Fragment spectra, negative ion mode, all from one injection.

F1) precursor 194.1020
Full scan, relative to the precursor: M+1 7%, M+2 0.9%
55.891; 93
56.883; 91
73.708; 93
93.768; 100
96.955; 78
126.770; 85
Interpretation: Tentative composition C7H16NO5-. This scan alone may not settle the call. Much of the strong signal is not assigned to this ion. tR 323 s. Energy setting: 30.

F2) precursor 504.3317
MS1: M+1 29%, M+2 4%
56.036; 3
74.023; 13 C2H4NO2-
504.332; 100 C29H46NO6- (precursor)
Interpretation: Tentative composition C29H46NO6-. tR 324 s. Energy setting: 30.

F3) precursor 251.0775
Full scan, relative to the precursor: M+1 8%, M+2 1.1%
54.004; 1
54.058; 1
54.941; 1
61.027; 1
72.049; 1
120.988; 1
135.030; 100 C5H3N4O- (piece *n1cnc2c(=O)[nH]cnc21)
161.045; 11 C7H5N4O- loss of C3H6O3
251.077; 98 C10H11N4O4- (precursor)
Interpretation: [M-H]- of C10H12N4O4, probably Deoxyinosine, O=c1[nH]cnc2c1ncn2C1CC(O)C(CO)O1. tR 324 s. Energy setting: 30.
Ranked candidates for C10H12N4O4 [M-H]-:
Deoxyinosine, O=c1[nH]cnc2c1ncn2C1CC(O)C(CO)O1: 0.75
none of these: 0.25

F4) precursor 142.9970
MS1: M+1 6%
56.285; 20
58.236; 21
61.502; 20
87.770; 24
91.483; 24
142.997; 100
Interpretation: Tentative composition C5H3O5-. This scan alone may not settle the call. Much of the strong signal is not assigned to this ion. tR 325 s. Energy setting: 30.

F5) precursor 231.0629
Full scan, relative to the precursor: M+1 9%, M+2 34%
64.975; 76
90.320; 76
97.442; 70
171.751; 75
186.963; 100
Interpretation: Ion formula C7H16ClO6-; adduct and structure open. This ion alone may not settle the call. Much of the strong signal is not assigned to this ion. tR 325 s. Energy setting: 30.

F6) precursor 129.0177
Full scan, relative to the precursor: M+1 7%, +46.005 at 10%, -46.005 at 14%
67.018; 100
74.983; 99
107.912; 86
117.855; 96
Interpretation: Ion formula C5H5O4-; adduct and structure open. May be an in-source fragment. tR 326 s. Energy setting: 30.

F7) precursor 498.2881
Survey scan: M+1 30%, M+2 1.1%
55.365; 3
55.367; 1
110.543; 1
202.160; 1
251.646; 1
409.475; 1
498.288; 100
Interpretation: Tentative composition C26H44NO6S-. This scan alone may not settle the call. tR 327 s. Energy setting: 30.

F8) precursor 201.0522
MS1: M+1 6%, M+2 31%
63.886; 8
89.023; 100 C3H5O3-
Interpretation: Likely formula C6H14O5 ([M+Cl]-, ion C6H14ClO5-). This ion alone may not settle the call. tR 328 s. Energy setting: 30.

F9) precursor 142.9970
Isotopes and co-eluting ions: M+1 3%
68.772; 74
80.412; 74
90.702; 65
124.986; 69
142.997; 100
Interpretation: Tentative composition C5H3O5-. This scan alone may not settle the call. tR 328 s. Energy setting: 30.

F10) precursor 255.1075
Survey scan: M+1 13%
53.971; 3
74.023; 3
89.023; 100 C3H5O3-
92.966; 4
144.150; 3
235.039; 3
Interpretation: Likely formula C7H16O6 ([M+CH3COO]-, ion C9H19O8-). This ion alone may not settle the call. tR 329 s. Energy setting: 30.

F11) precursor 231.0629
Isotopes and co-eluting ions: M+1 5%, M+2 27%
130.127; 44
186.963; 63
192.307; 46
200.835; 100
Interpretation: Ion formula C7H16ClO6-; adduct and structure open. This ion alone may not settle the call. Much of the strong signal is not assigned to this ion. tR 329 s. Energy setting: 30.

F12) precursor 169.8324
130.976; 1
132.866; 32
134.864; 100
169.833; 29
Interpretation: Reads as inorganic or metal-containing ion. This scan alone may not settle the call. tR 330 s. Energy setting: 30.

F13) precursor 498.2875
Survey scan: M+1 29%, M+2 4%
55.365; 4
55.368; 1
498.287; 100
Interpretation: Tentative composition C26H44NO6S-. This scan alone may not settle the call. tR 331 s. Energy setting: 30.

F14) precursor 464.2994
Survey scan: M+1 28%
69.976; 1
74.023; 50 C2H4NO2-
304.215; 3
410.853; 2
464.300; 100 C26H42NO6- (precursor)
Interpretation: Likely formula C26H43NO6 ([M-H]-, ion C26H42NO6-). Class: Steroids and steroid derivatives. tR 333 s. Energy setting: 30.
Ranked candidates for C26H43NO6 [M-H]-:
CC(CCC(=O)NCC(=O)O)C1CCC2C3CC(O)C4C(O)CCCC4(C)C3CC(O)C12C: 0.22
CC(CCC(=O)NCC(=O)O)C1CCC2C3C(O)CC4CC(O)CCC4(C)C3CC(C)C12O: 0.09
CC(CCC(=O)NCC(=O)O)C1CCC2C3CC(O)C4CC(O)CCC4(C)C3CC(O)C12C: 0.09
glycohyocholic acid, CC(CCC(=O)NCC(=O)O)C1CCC2C3C(O)C(O)C4CC(O)CCC4(C)C3CCC12C: 0.07
CC12CCC3C(CCC4CCC(O)C(O)C43C)C1CCC2C(CO)CCC(=O)NCC(=O)O: 0.05
none of these: 0.48

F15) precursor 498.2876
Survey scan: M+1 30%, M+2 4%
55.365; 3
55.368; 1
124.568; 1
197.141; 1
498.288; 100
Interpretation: Tentative composition C26H44NO6S-. This scan alone may not settle the call. tR 334 s. Energy setting: 30.

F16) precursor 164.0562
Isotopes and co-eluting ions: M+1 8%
106.027; 3
116.903; 2
121.050; 10 C5H5N4- loss of HNCO
147.029; 4
149.033; 9
164.056; 100 C6H6N5O- (precursor)
Interpretation: [M-H]- of C6H7N5O; best candidate, uncertain: 7-MeG, Cn1cnc2nc(N)nc(O)c21. Class: Imidazopyrimidines. tR 335 s. Energy setting: 30.
Ranked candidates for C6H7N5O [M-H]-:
7-MeG, Cn1cnc2nc(N)nc(O)c21: 0.51
9-Methylguanine, Cn1cnc2c(O)nc(N)nc21: 0.06
3-Methyl-guanine, Cn1c(N)nc(=O)c2[nH]cnc21: 0.04
none of these: 0.39

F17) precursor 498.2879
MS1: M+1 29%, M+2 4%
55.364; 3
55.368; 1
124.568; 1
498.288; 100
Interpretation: Tentative composition C26H44NO6S-. This scan alone may not settle the call. tR 337 s. Energy setting: 30.

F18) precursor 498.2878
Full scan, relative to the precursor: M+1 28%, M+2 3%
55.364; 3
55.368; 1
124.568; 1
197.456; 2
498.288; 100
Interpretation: Tentative composition C23H46O9P-. The selected precursor is its M+1 isotope peak. tR 340 s. Energy setting: 30.

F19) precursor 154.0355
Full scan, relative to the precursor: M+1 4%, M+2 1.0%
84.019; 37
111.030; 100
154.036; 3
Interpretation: Likely formula C4H5N5O2 ([M-H]-, ion C4H4N5O2-). This scan alone may not settle the call. tR 344 s. Energy setting: 30.

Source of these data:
MS platform: Thermo Q Exactive Plus Orbitrap
Sample metadata: run type: pooled QC; method: HILIC, negative mode; material: Jejunum
Title: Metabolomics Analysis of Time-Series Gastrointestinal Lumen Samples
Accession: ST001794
